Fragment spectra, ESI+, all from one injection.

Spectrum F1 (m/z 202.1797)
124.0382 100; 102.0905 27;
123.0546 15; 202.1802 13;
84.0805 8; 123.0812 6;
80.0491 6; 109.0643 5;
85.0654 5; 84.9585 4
Best ion formula, uncertain: C11H24NO2+. Much of the strong signal is not assigned to this ion. Retention 0.3 min.

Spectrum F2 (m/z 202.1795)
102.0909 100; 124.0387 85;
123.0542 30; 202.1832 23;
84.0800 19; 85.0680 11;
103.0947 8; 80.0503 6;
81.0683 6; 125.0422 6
Tentatively 4-Hydroxy-1-(2-hydroxyethyl)-2,2,6,6-tetramethylpiperidine, CC1(C)CC(O)CC(C)(C)N1CCO (C11H23NO2, [M+H]+). Retention 0.3 min.

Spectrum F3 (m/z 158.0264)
113.0288 100; 158.0256 52 <precursor>;
112.0207 37 <C5H6NS+>; 114.0338 10;
115.0245 7; 140.0159 6 <C6H6NOS+>;
72.9372 6; 85.0122 5;
79.0206 5; 63.9980 5
Likely Cc1ncsc1CC(=O)O (C6H7NO2S, [M+H]+). Estimated probability 0.74. Retention 0.5 min.
Candidates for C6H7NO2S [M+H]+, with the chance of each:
  Cc1ncsc1CC(=O)O, p=0.74
  other, p=0.26

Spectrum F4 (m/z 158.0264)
113.0286 100; 158.0271 41 <precursor>;
112.0216 39 <C5H6NS+>; 79.0194 10;
70.9945 10 <C3H3S+>; 114.0319 7;
69.0327 5 <C4H5O+>; 86.0201 5;
99.0127 5; 85.0089 4
Likely Cc1ncsc1CC(=O)O (C6H7NO2S, [M+H]+). Estimated probability 0.73. Retention 0.5 min.
Candidates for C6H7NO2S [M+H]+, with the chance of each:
  Cc1ncsc1CC(=O)O, p=0.73
  other, p=0.27

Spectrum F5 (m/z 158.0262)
113.0283 100; 158.0264 52 <precursor>;
112.0205 35 <C5H6NS+>; 114.0323 10;
79.0218 9; 140.0164 9 <C6H6NOS+>;
85.0110 8 <C4H5S+>; 106.9888 4;
83.0119 4 <C4H3O2+>
Likely Cc1ncsc1CC(=O)O (C6H7NO2S, [M+H]+). Estimated probability 0.74. Retention 0.6 min.
Candidates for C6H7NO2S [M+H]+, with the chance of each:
  Cc1ncsc1CC(=O)O, p=0.74
  other, p=0.26

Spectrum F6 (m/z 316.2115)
216.1228 100 <C10H18NO4+>; 159.0652 49 <C7H11O4+ from *CCOC(=O)CCC(=O)OC>;
316.2120 28 <precursor>; 105.0324 27 <C7H5O+>;
149.0601 25; 176.0898 21;
102.0913 19 <C5H12NO+>; 99.0428 15 <C5H7O2+>;
115.0360 13; 217.1238 13
Likely COC(=O)CCC(=O)OCCN1C(C)(C)CC(O)CC1(C)C (C16H29NO5, [M+H]+). Class: Fatty Acyls. Estimated probability 0.70. Retention 1.5 min.
Candidates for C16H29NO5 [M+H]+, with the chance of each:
  COC(=O)CCC(=O)OCCN1C(C)(C)CC(O)CC1(C)C, p=0.70
  C=C(CC(=O)OC)OOCCN1C(C)(C)CC(O)CC1(C)C, p=0.03
  other, p=0.27

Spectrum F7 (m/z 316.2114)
216.1231 100 <C10H18NO4+>; 159.0660 54;
316.2131 49 <precursor>; 149.0591 29 <C9H9O2+>;
115.0384 27 <C5H7O3+>; 176.0933 22;
102.0922 16; 99.0431 10 <C5H7O2+>;
150.0608 8; 85.0649 8 <C5H9O+>
Tentatively COC(=O)CCC(=O)OCCN1C(C)(C)CC(O)CC1(C)C (C16H29NO5, [M+H]+). Class: Fatty Acyls. This scan alone may not settle the call. Estimated probability 0.67. Retention 1.5 min.
Candidates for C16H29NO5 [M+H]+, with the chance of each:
  COC(=O)CCC(=O)OCCN1C(C)(C)CC(O)CC1(C)C, p=0.67
  C=C(CC(=O)OC)OOCCN1C(C)(C)CC(O)CC1(C)C, p=0.03
  other, p=0.30

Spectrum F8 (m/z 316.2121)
216.1227 100 <C10H18NO4+>; 316.2121 34 <precursor>;
159.0650 32 <C7H11O4+>; 176.0917 20 <C7H14NO4+>;
149.0600 19 <C9H9O2+>; 115.0381 17 <C5H7O3+>;
102.0910 12 <C5H12NO+>; 99.0433 10 <C5H7O2+>;
105.0353 10; 85.0659 8
Tentatively COC(=O)CCC(=O)OCCN1C(C)(C)CC(O)CC1(C)C (C16H29NO5, [M+H]+). Estimated probability 0.53. Retention 1.5 min.
Candidates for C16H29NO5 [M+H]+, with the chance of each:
  COC(=O)CCC(=O)OCCN1C(C)(C)CC(O)CC1(C)C, p=0.53
  C=C(CC(=O)OC)OOCCN1C(C)(C)CC(O)CC1(C)C, p=0.06
  COC(=O)CCC(=O)OCCN1C(C)(C)CCC(O)C1(C)C, p=0.03
  other, p=0.38

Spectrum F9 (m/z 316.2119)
216.1228 100 <C10H18NO4+>; 159.0646 58 <C7H11O4+>;
316.2108 19 <precursor>; 115.0372 16;
176.0913 16 <C7H14NO4+>; 102.0903 12 <C5H12NO+>;
217.1257 11; 99.0434 11 <C5H7O2+>;
149.0608 10; 123.0781 7
Tentatively COC(=O)CCC(=O)OCCN1C(C)(C)CC(O)CC1(C)C (C16H29NO5, [M+H]+). Estimated probability 0.53. Retention 1.6 min.
Candidates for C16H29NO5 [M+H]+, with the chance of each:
  COC(=O)CCC(=O)OCCN1C(C)(C)CC(O)CC1(C)C, p=0.53
  C=C(CC(=O)OC)OOCCN1C(C)(C)CC(O)CC1(C)C, p=0.06
  COC(=O)CCC(=O)OCCN1C(C)(C)CCC(O)C1(C)C, p=0.03
  other, p=0.38

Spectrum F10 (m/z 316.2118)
102.0909 100 <C5H12NO+>; 149.0590 63 <C9H9O2+>;
123.1174 34; 128.1060 28 <C7H14NO+>;
316.2108 21 <precursor>; 84.0805 20 <C5H10N+>;
81.0684 17; 115.0381 12 <C5H7O3+>;
95.0862 9; 105.0333 9 <C7H5O+>
C16H30NO5+; most likely C16H29NO5 as [M+H]+. No structure assigned. Class: Fatty Acyls. Estimated probability 0.88. Retention 2.2 min.
Candidates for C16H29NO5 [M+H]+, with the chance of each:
  COC(=O)CCC(=O)OCCN1C(C)(C)CC(O)CC1(C)C, p=0.21
  COC(=O)CCC(=O)OC1CC(C)(C)N(CCO)C(C)(C)C1 (in silico), p=0.06
  other, p=0.73

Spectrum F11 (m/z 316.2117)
102.0909 100 <C5H12NO+>; 123.1159 25 <C9H15+>;
81.0703 13 <C6H9+>; 115.0367 11;
128.1060 11 <C7H14NO+>; 149.0586 10 <C9H9O2+>;
316.2125 9 <precursor>; 84.0821 5;
103.0939 4
C16H30NO5+; most likely C16H29NO5 as [M+H]+. No structure assigned. Class: Fatty Acyls. Estimated probability 0.90. Retention 2.3 min.
Candidates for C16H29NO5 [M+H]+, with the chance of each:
  COC(=O)CCC(=O)OCCN1C(C)(C)CC(O)CC1(C)C, p=0.11
  CC1(C)CC(OC(=O)CCCC(=O)O)CC(C)(C)N1CCO (in silico), p=0.03
  COC(=O)CCC(=O)OC1CC(C)(C)N(CCO)C(C)(C)C1 (in silico), p=0.03
  other, p=0.83

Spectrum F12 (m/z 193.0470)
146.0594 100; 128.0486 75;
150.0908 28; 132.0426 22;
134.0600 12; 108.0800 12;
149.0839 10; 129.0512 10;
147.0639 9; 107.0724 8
Best ion formula, uncertain: C8H10NaO4+. This ion alone may not settle the call. Much of the strong signal is not assigned to this ion. Retention 2.4 min.

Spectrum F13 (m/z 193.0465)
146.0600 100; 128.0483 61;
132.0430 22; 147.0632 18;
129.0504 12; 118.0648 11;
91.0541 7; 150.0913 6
Best ion formula, uncertain: C8H10NaO4+. This ion alone may not settle the call. Much of the strong signal is not assigned to this ion. Retention 2.4 min.

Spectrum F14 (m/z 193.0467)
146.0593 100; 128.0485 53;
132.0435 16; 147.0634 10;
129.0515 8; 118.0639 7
Best ion formula, uncertain: C8H10NaO4+. This ion alone may not settle the call. Much of the strong signal is not assigned to this ion. Retention 2.5 min.

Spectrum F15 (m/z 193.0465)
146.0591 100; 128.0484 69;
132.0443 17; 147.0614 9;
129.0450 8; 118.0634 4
Best ion formula, uncertain: C8H10NaO4+. This ion alone may not settle the call. Much of the strong signal is not assigned to this ion. Retention 2.5 min.

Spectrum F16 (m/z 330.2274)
102.0905 100 <C5H12NO+>; 123.1164 37 <C9H15+>;
130.1213 17 <C7H16NO+>; 149.0569 16;
330.2301 15; 128.1055 10 <C7H14NO+>;
101.0214 9; 81.0701 7 <C6H9+>;
129.0539 7 <C6H9O3+>; 105.0332 6 <C7H5O+>
C17H32NO5+; most likely C17H31NO5 as [M+H]+. No structure assigned. Estimated probability 0.75. Retention 2.5 min.
Candidates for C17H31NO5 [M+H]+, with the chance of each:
  CCOC(=O)CCC(=O)OC1CC(C)(C)N(CCO)C(C)(C)C1 (in silico), p=0.19
  other, p=0.81

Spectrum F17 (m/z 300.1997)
216.1224 100 <C10H18NO4+>; 202.1068 86 <C9H16NO4+>;
143.0938 85; 159.0643 44 <C7H11O4+>;
245.1490 43; 123.1158 41 <C9H15+>;
145.0499 28; 99.0431 17 <C5H7O2+>;
227.1391 16; 115.0380 14 <C5H7O3+>
Best ion formula, uncertain: C12H30NO7+. The call may need more than this one scan. Estimated probability 0.55. Retention 2.6 min.

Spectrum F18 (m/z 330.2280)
102.0905 100 <C5H12NO+>; 123.1162 37 <C9H15+>;
330.2269 30 <precursor>; 81.0692 27 <C6H9+>;
84.0801 18 <C5H10N+>; 101.0219 17;
149.0598 14 <C9H9O2+>; 116.1056 12 <C6H14NO+>;
95.0844 10 <C7H11+>; 129.0529 9
C17H32NO5+; most likely C17H31NO5 as [M+H]+. No structure assigned. Estimated probability 0.76. Retention 2.6 min.
Candidates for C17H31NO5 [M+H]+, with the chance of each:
  CCOC(=O)CCC(=O)OC1CC(C)(C)N(CCO)C(C)(C)C1 (in silico), p=0.19
  other, p=0.81

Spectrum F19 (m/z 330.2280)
102.0905 100 <C5H12NO+>; 116.1065 73 <C6H14NO+>;
123.1152 43; 330.2264 22 <precursor>;
115.0372 15; 128.1077 15;
129.0540 13 <C6H9O3+>; 84.0812 13 <C5H10N+>;
81.0681 9; 101.0225 9 <C4H5O3+>
C17H32NO5+; most likely C17H31NO5 as [M+H]+. No structure assigned. Estimated probability 0.76. Retention 2.6 min.
Candidates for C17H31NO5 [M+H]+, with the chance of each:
  CCOC(=O)CCC(=O)OC1CC(C)(C)N(CCO)C(C)(C)C1 (in silico), p=0.19
  other, p=0.81

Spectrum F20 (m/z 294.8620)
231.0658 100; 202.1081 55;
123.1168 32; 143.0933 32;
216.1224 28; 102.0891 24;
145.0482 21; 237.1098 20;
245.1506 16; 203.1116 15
No confident formula. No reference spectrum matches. Retention 2.7 min.

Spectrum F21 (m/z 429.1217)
167.0332 100 <C8H7O4+>; 216.1228 82;
193.0497 37 <C10H9O4+>; 195.0280 31 <C9H7O5+>;
159.0646 30 <C7H11O4+>; 123.0797 21;
95.0848 18 <C7H11+>; 205.0494 17 <C11H9O4+>;
291.1229 17 <C16H19O5+>; 273.1132 16 <C13H21O4S+>
C19H25O9S+; most likely C19H24O9S as [M+H]+. No structure assigned. Class: Macrolides and analogues. Estimated probability 0.88. Retention 2.9 min.

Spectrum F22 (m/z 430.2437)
216.1227 100 <C10H18NO4+>; 159.0645 33 <C7H11O4+ from *CCOC(=O)CCC(=O)OC>;
123.1162 17 <C9H15+>; 167.0334 16 <C8H7O4+>;
115.0384 14 <C5H7O3+ from *C(=O)CCC(=O)OC>; 217.1259 13;
430.2443 8 <precursor>; 242.1388 7 <C12H20NO4+>;
195.0277 6 <C9H7O5+>; 99.0434 6 <C5H7O2+>
Likely COC(=O)CCC(=O)OCCN1C(C)(C)CC(OC(=O)CCC(=O)OC)CC1(C)C (C21H35NO8, [M+H]+). Class: Carboxylic acids and derivatives. Estimated probability 0.76. Retention 3.0 min.
Candidates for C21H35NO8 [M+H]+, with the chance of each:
  COC(=O)CCC(=O)OCCN1C(C)(C)CC(OC(=O)CCC(=O)OC)CC1(C)C, p=0.76
  other, p=0.24

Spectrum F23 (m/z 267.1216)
221.0810 100; 175.0736 67 <C11H11O2+>;
165.0540 48 <C9H9O3+>; 83.0116 33 <C4H3O2+>;
131.0835 30; 95.0483 30 <C6H7O+>;
147.0806 26 <C10H11O+>; 137.0595 25;
153.0533 24 <C8H9O3+>; 203.0694 17 <C12H11O3+>
Best ion formula, uncertain: C14H19O5+. Estimated probability 0.55. Retention 3.3 min.
Candidates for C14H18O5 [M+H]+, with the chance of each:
  ethyl 4-(3,4-dimethoxyphenyl)-4-oxobutanoate, CCOC(=O)CCC(=O)c1ccc(OC)c(OC)c1, p=0.14
  other, p=0.86

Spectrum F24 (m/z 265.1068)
179.0345 100; 151.0378 59 <C8H7O3+>;
137.0219 46 <C7H5O3+>; 197.0427 26 <C9H9O5+>;
123.0805 25; 181.0479 24 <C9H9O4+>;
219.1014 24 <C13H15O3+>; 93.0329 20 <C6H5O+>;
193.0497 19; 139.0392 19 <C7H7O3+>
C14H17O5+; most likely C14H16O5 as [M+H]+. No structure assigned. Estimated probability 0.92. Retention 3.6 min.

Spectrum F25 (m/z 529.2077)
95.0491 100 <C6H7O+>; 249.1125 66;
181.0487 46 <C9H9O4+>; 231.1006 39 <C14H15O3+>;
135.0428 29 <C8H7O2+>; 203.1063 25 <C13H15O2+>;
233.1177 23; 273.1118 22 <C16H17O4+>;
247.0968 22; 269.1152 21 <C17H17O3+>
C28H33O10+; most likely C28H32O10 as [M+H]+. No structure assigned. Class: Organooxygen compounds. Estimated probability 0.78. Retention 3.7 min.

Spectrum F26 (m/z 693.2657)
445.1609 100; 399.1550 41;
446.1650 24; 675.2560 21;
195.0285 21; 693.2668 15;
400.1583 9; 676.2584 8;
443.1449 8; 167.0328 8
Candidate ion formulas, none certain: C36H41N2O12+, score 0.54; C37H45N2O7S2+, score 0.08. The first would be C36H40N2O12 as [M+H]+. If C36H41N2O12+: assigned ions: 445.1609 C27H25O6+, 399.1550 C21H23N2O6+, 195.0285 C9H7O5+, 167.0328 C8H7O4+. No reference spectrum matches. Retention 3.8 min.

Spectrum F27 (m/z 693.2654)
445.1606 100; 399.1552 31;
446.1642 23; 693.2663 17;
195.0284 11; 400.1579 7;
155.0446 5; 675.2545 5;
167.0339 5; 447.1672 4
Low-mass fragments fit 155.0446 C6H7N2O3+. Candidate ion formulas, none certain: C36H41N2O12+, score 0.27. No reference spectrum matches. Retention 3.8 min.

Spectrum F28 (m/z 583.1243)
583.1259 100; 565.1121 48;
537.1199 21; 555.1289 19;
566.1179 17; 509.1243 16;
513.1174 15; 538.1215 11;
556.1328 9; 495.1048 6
Precursor loses H2O to 565.1121, CO to 555.1289, C2H2O3 to 509.1243. No confident formula. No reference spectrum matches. Retention 3.8 min.

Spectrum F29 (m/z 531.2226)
95.0487 100 <C6H7O+>; 251.1286 87;
181.0488 73 <C9H9O4+>; 207.0658 71;
233.1176 67; 165.0530 56 <C9H9O3+>;
263.0902 51 <C14H15O5+>; 247.0961 50 <C14H15O4+>;
249.1107 45 <C14H17O4+>; 231.1006 42 <C14H15O3+>
Best ion formula, uncertain: C28H35O10+. Estimated probability 0.79. Retention 3.9 min.

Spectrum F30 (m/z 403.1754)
137.0592 100; 271.0967 60 <C16H15O4+>;
95.0485 59 <C6H7O+>; 243.1014 50 <C15H15O3+>;
181.0486 43 <C9H9O4+>; 249.1118 34 <C14H17O4+>;
201.0912 34 <C13H13O2+>; 297.1496 33;
296.1419 32; 253.1215 22 <C17H17O2+>
C22H27O7+; most likely C22H26O7 as [M+H]+. No structure assigned. Estimated probability 0.82. Retention 3.9 min.
Candidates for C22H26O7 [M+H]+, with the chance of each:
  Lariciresinol acetate, COc1cc(CC2COC(c3ccc(O)c(OC)c3)C2COC(C)=O)ccc1O, p=0.22
  COc1cc(CC2C(=O)OCC2Cc2cc(OC)c(OC)c(OC)c2)ccc1O, p=0.04
  other, p=0.74

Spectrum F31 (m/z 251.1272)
181.0491 100 <C9H9O4+>; 135.0434 18 <C8H7O2+>;
153.0512 17; 123.0807 14;
137.0592 10; 151.0756 10 <C9H11O2+>;
133.1021 10; 121.0261 9;
249.1134 9; 131.0888 8
Best ion formula, uncertain: C14H19O4+. Estimated probability 0.90. Retention 3.9 min.

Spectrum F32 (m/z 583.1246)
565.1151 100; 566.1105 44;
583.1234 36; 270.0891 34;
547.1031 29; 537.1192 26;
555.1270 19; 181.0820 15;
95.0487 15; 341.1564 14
Precursor loses CO to 555.1270, 2 H2O to 547.1031, CH2O2 to 537.1192. Low-mass fragments fit 95.0487 C6H7O+. No confident formula. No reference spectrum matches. Retention 3.9 min.

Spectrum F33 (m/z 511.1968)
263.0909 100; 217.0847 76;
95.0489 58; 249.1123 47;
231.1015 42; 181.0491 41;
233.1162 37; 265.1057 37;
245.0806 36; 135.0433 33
Low-mass fragments fit 95.0489 C6H7O+. No confident formula. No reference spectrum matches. Retention 3.9 min.

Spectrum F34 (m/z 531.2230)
95.0482 100 <C6H7O+>; 233.1166 57 <C14H17O3+>;
181.0472 53; 249.1119 39 <C14H17O4+>;
231.1017 37 <C14H15O3+>; 191.0700 34 <C11H11O3+>;
247.0950 32 <C14H15O4+>; 265.1034 30;
165.0540 27 <C9H9O3+>; 251.1286 27
Best ion formula, uncertain: C28H35O10+. Estimated probability 0.79. Retention 3.9 min.

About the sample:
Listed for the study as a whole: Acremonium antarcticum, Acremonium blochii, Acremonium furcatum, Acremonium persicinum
MS platform: impact HD
Preparation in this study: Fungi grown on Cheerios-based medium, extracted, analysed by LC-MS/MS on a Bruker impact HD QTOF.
Study design: Fungal isolates from a culture collection were grown on a Cheerios-based medium and profiled by LC-MS/MS for molecular networking. The runs include many fungal isolates, medium-only Cheerios controls, blanks and pooled QC.
Method: LC-MS/MS, Bruker impact HD
Medium: Cheerios-based medium
Title: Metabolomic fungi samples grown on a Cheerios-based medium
Tags: Metabolomic, fungi, Microbes, Cheerios
